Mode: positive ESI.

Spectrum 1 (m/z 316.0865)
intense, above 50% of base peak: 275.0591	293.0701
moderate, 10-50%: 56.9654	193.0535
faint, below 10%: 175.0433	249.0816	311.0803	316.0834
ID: Reads as calcium adduct ion (CaC15H18NO4+). Estimated probability 0.67. Retention 2.4 min.

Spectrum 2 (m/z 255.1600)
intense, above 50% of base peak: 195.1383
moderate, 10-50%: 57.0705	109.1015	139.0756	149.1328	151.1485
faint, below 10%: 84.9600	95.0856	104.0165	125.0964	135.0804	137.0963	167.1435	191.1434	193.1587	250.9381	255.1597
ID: Likely formula C14H22O4 ([M+H]+, ion C14H23O4+). Estimated probability 0.90. Retention 3.4 min.
Fragment ions: m/z 57.0705 C4H9+ | m/z 95.0856 C7H11+ | m/z 109.1015 C8H13+ | m/z 125.0964 C8H13O+ | m/z 135.0804 C9H11O+ | m/z 137.0963 C9H13O+ | m/z 139.0756 C8H11O2+ | m/z 149.1328 C11H17+ | m/z 151.1485 C11H19+ | m/z 167.1435 C11H19O+ | m/z 191.1434 C13H19O+ | m/z 193.1587 C13H21O+ | m/z 195.1383 C12H19O2+ | m/z 255.1597 C14H23O4+ (precursor)

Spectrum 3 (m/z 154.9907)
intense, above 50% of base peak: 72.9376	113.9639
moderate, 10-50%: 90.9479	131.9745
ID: Reads as inorganic or metal-containing ion. Estimated probability 0.80. Retention 2.6 min.

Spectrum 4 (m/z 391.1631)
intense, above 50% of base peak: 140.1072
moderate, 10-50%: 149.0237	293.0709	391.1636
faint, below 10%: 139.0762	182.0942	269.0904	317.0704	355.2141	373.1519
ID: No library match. Tentative formulas, best first: C16H28N2O7P+ (85% of fragment height). Retention 2.1 min.

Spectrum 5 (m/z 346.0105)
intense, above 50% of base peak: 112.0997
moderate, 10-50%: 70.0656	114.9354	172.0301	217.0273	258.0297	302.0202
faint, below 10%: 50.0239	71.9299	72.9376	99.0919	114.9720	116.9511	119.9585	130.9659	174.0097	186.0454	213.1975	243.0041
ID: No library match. No formula scored well. Precursor loses CO2 to 302.0202. By mass alone: 99.0919 C5H11N2+, 70.0656 C4H8N+. Retention 2.4 min.

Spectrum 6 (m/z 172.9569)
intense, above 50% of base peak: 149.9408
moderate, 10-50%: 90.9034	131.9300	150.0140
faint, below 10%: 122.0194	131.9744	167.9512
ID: Reads as inorganic or metal-containing ion. Estimated probability 0.80. Retention 3.4 min.

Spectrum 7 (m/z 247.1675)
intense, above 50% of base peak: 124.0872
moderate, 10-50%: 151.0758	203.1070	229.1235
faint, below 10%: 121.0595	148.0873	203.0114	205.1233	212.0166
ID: The ion is C12H19N6+. This scan alone may not settle the call. Estimated probability 0.90. Retention 2.9 min.
Fragment ions: m/z 124.0872 C6H10N3+ | m/z 148.0873 C8H10N3+

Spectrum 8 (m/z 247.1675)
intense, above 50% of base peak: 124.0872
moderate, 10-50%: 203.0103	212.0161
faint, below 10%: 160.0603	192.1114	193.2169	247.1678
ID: Possibly a dimer of the ion at 124.0872. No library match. No formula scored well. Retention 2.3 min.

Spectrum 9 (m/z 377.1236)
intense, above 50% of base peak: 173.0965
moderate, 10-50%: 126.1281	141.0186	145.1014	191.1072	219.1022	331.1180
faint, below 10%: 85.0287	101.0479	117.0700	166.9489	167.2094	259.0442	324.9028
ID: Tentative composition C19H21O8+. Estimated probability 0.80. Retention 2.1 min.
Fragment ions: m/z 85.0287 C4H5O2+ | m/z 117.0700 C9H9+ | m/z 141.0186 C6H5O4+ | m/z 145.1014 C11H13+ | m/z 173.0965 C12H13O+ | m/z 191.1072 C12H15O2+ | m/z 219.1022 C13H15O3+ | m/z 331.1180 C18H19O6+

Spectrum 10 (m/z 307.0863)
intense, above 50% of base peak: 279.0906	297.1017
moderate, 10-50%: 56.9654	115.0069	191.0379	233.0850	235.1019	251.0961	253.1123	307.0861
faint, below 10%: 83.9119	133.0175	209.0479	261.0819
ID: Reads as calcium adduct ion (CaC14H19O5+). Estimated probability 0.90. Retention 2.4 min.

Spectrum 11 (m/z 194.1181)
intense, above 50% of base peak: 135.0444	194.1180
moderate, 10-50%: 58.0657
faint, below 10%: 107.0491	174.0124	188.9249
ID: [M]+ of C11H16NO2; best candidate, uncertain: (4-carboxyphenyl)methyl-trimethylazanium, C[N+](C)(C)Cc1ccc(C(=O)O)cc1. Estimated probability 0.57. Retention 3.0 min.
Fragment ions: m/z 58.0657 C3H8N+ | m/z 107.0491 C7H7O+ | m/z 135.0444 C8H7O2+ | m/z 194.1180 C11H16NO2+ (precursor)
Candidates for C11H16NO2 [M]+, with the chance of each: (4-carboxyphenyl)methyl-trimethylazanium, C[N+](C)(C)Cc1ccc(C(=O)O)cc1 0.57 | (3-carboxyphenyl)methyl-trimethylazanium, C[N+](C)(C)Cc1cccc(C(=O)O)c1 0.06 | something else 0.37

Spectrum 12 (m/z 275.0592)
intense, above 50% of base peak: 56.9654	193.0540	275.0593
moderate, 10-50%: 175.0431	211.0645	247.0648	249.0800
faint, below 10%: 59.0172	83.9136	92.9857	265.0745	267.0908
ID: Reads as calcium adduct ion (CaC13H15O4+). Estimated probability 0.83. Retention 2.5 min.

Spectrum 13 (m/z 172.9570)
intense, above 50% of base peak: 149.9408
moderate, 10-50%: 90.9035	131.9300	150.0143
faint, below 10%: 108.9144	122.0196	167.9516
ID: Reads as inorganic or metal-containing ion. Estimated probability 0.80. Retention 2.7 min.

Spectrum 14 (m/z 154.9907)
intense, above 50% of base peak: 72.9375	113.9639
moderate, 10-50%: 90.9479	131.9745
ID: Reads as inorganic or metal-containing ion. Estimated probability 0.80. Retention 3.4 min.

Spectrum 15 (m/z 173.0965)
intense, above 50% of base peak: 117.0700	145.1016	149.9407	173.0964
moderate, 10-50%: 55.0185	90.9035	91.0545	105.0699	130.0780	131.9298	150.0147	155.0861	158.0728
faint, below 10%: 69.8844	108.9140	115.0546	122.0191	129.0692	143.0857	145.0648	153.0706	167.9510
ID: The ion is C12H13O+. Possibly formed in the source. Estimated probability 0.94. Retention 2.5 min.
Fragment ions: m/z 55.0185 C3H3O+ | m/z 91.0545 C7H7+ | m/z 105.0699 C8H9+ | m/z 115.0546 C9H7+ | m/z 117.0700 C9H9+ | m/z 129.0692 C10H9+ | m/z 130.0780 C10H10+• | m/z 143.0857 C11H11+ | m/z 145.0648 C10H9O+ | m/z 145.1016 C11H13+ | m/z 155.0861 C12H11+ | m/z 158.0728 C11H10O+• | m/z 173.0964 C12H13O+ (precursor)

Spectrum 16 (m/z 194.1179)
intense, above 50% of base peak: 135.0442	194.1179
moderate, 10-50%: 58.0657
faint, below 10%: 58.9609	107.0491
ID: [M]+ of C11H16NO2; best candidate, uncertain: (4-carboxyphenyl)methyl-trimethylazanium, C[N+](C)(C)Cc1ccc(C(=O)O)cc1. Estimated probability 0.57. Retention 2.5 min.
Fragment ions: m/z 58.0657 C3H8N+ | m/z 107.0491 C7H7O+ | m/z 135.0442 C8H7O2+ | m/z 194.1179 C11H16NO2+ (precursor)
Candidates for C11H16NO2 [M]+, with the chance of each: (4-carboxyphenyl)methyl-trimethylazanium, C[N+](C)(C)Cc1ccc(C(=O)O)cc1 0.57 | (3-carboxyphenyl)methyl-trimethylazanium, C[N+](C)(C)Cc1cccc(C(=O)O)c1 0.06 | something else 0.37

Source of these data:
Source: Homo sapiens
MS platform: Q Exactive
Study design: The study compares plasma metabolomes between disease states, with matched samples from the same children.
Preparation in this study: Plasma processed with Phree phospholipid removal kit (Phenomenex); Vanquish-Q Exactive, HESI positive mode; reverse phase C18 column, water-acetonitrile gradient with 0.1% formic acid.
Method: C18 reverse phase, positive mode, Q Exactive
Clinical group: other illness (unspecified)
Extract: methanol-water 4:1
Material: blood plasma
Project: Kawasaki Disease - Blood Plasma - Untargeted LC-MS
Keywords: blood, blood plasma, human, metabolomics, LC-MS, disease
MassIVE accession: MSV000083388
